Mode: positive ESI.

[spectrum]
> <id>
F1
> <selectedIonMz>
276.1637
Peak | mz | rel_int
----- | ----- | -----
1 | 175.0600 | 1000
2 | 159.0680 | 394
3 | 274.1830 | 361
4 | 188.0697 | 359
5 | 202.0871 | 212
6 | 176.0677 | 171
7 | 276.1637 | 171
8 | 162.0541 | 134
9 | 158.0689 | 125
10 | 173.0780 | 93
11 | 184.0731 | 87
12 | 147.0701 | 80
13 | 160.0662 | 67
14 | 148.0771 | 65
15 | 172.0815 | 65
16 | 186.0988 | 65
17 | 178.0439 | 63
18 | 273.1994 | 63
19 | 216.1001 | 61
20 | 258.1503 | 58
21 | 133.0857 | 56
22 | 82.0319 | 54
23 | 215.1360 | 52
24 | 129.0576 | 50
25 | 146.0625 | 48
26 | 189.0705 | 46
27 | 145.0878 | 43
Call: Probably not a sample metabolite as such: calcium adduct ion, CaC15H26NO+. A better scan would help confirm this. Confidence 0.69. Retention 4.1 min.

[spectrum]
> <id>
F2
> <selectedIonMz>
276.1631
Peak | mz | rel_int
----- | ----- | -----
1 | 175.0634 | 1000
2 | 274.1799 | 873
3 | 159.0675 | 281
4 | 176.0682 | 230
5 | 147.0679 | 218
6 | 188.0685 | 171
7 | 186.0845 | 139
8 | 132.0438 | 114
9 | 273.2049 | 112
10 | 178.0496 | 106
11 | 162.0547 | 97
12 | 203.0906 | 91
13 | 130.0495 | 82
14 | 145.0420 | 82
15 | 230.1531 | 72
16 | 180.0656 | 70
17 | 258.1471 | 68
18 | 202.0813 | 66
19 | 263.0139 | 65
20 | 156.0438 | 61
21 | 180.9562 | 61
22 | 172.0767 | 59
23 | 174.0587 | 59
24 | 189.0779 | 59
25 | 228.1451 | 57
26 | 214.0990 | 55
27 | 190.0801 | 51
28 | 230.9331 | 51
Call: C16H22NO3+; most likely C16H21NO3 as [M+H]+. No structure assigned. A better scan would help confirm this. Confidence 0.73. Retention 4.1 min.
Ranked candidates: 2-heptyl-1,3-dihydroxyquinolin-4-one, CCCCCCCc1c(O)c(=O)c2ccccc2n1O as [M+H]+, p=10% | 1-hydroxy-2-(7-hydroxyheptyl)quinolin-1-ium-4-ol, OCCCCCCCc1cc(O)c2ccccc2[n+]1O as [M+H]+, p=8% | 3-hydroxy-2-(7-hydroxyheptyl)-1H-quinolin-4-one, OCCCCCCCc1nc2ccccc2c(O)c1O as [M+H]+ (in silico), p=8% | none of these, p=74%
Peak assignments: 130.0495 C5H8NO3+ | 132.0438 C8H6NO+ | 162.0547 C9H8NO2+ | 172.0767 C11H10NO+ | 178.0496 C9H8NO3+ (loss of C7H14) | 180.0656 C9H10NO3+ (loss of C7H12) | 188.0685 C11H10NO2+ (loss of C5H12O) | 230.1531 C15H20NO+ (loss of CH2O2) | 258.1471 C16H20NO2+ (loss of H2O)

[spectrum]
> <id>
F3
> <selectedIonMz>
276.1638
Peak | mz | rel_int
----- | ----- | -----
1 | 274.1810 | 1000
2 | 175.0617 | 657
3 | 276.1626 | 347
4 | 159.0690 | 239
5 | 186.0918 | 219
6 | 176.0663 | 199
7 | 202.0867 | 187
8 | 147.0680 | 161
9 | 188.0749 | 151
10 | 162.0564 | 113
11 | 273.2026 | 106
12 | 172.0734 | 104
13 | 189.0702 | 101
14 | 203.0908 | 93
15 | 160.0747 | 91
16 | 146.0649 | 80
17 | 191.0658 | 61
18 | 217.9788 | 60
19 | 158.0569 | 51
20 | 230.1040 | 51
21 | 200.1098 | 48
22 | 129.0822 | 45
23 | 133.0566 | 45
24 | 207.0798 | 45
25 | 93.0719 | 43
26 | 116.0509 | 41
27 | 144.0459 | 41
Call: Probably not a sample metabolite as such: calcium adduct ion, CaC15H26NO+. A better scan would help confirm this. Confidence 0.71. Retention 4.1 min.

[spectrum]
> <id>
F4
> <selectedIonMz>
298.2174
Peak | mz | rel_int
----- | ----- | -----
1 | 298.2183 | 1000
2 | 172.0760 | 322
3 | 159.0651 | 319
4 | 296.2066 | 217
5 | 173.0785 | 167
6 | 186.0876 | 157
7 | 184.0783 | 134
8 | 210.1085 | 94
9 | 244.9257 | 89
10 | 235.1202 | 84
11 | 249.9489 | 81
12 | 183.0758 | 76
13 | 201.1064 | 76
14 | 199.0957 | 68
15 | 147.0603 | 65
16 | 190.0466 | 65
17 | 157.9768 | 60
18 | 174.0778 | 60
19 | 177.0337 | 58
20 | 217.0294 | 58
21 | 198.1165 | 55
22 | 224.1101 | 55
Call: Ion formula C20H28NO+; adduct and structure open. Retention 4.1 min.

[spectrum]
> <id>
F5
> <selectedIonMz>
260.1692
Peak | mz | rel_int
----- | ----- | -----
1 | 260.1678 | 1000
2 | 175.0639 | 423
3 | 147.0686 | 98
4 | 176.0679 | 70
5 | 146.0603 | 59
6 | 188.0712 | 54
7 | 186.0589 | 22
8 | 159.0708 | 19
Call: C16H22NO2+; most likely C16H21NO2 as [M+H]+. No structure assigned. Confidence 0.78. Retention 4.2 min.
Ranked candidates for C16H21NO2 [M+H]+: 2-heptyl-3-hydroxy-4(1H)-Quinolone, CCCCCCCc1nc2ccccc2c(O)c1O, p=25% | none of these, p=75%
Peak assignments: 146.0603 C9H8NO+ | 188.0712 C11H10NO2+ (loss of C5H12)

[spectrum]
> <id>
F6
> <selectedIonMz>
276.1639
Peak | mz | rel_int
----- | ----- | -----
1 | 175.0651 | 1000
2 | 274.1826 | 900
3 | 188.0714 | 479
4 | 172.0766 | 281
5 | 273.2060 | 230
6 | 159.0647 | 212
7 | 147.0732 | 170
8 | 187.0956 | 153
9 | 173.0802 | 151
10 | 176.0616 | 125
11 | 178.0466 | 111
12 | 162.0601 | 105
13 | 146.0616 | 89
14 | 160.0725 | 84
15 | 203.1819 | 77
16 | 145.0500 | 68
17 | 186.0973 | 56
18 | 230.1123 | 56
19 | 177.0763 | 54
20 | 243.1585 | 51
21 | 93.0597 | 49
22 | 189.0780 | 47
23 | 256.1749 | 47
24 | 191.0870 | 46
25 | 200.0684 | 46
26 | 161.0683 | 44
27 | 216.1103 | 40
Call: Probably not a sample metabolite as such: calcium adduct ion, CaC13H27NONa+. Confidence 0.56. Retention 4.2 min.

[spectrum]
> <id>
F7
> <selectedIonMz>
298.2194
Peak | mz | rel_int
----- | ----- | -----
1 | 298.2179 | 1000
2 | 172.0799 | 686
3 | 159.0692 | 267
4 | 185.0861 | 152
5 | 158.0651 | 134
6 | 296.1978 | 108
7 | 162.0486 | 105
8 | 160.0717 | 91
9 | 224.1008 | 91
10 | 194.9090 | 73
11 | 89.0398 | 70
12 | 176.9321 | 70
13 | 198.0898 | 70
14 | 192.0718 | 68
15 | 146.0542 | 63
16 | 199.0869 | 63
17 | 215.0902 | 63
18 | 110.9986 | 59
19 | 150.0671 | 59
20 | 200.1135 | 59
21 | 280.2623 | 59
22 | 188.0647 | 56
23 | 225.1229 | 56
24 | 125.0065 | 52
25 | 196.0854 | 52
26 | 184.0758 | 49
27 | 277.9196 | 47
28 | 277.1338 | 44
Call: Best ion formula, uncertain: C20H28NO+. Retention 4.2 min.

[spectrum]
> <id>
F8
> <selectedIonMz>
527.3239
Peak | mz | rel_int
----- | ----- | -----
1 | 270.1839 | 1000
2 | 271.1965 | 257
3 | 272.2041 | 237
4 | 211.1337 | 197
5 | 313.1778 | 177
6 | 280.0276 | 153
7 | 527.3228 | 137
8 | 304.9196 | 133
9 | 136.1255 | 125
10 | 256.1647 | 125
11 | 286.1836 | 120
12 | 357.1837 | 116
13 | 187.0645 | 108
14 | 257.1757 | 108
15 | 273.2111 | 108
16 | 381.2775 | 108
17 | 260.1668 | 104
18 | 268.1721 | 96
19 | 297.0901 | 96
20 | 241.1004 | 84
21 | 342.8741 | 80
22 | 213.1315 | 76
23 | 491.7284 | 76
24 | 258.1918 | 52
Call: Tentatively Rha-C10-C10, CCCCCCCC(CC(=O)O)OC(=O)CC(CCCCCCC)OC1OC(C)C(O)C(O)C1O or a related isomer (C26H48O9, [M+Na]+). A better scan would help confirm this. Confidence 0.55. Retention 4.2 min.
Ranked candidates for C26H48O9 [M+Na]+: Rha-C10-C10, CCCCCCCC(CC(=O)O)OC(=O)CC(CCCCCCC)OC1OC(C)C(O)C(O)C1O, p=55% | none of these, p=45%
Peak assignments: 211.1337 C12H19O3+ | 257.1757 C14H25O4+ | 527.3228 precursor

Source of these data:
Organism: Pseudomonas aeruginosa
Mass spectrometer: microTOF LC
Genotype: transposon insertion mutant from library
Strain: PA14
Extract: ethyl acetate/methanol
Dataset: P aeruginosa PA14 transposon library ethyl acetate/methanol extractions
